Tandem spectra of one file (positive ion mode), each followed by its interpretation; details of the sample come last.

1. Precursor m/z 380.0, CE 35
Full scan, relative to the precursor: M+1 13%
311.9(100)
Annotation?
Reads as inorganic or metal-containing ion. A better scan would help confirm this. Eluted at 771 s.

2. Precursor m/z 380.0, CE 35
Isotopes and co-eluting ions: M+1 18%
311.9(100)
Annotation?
Reads as inorganic or metal-containing ion. A better scan would help confirm this. Eluted at 773 s.

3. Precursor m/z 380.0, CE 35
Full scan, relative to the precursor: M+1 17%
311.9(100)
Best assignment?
Reads as inorganic or metal-containing ion. A better scan would help confirm this. Eluted at 778 s.

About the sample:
Instrument: LTQ-FT (Thermo Fisher Scientific)
Sample: blank or medium control
Data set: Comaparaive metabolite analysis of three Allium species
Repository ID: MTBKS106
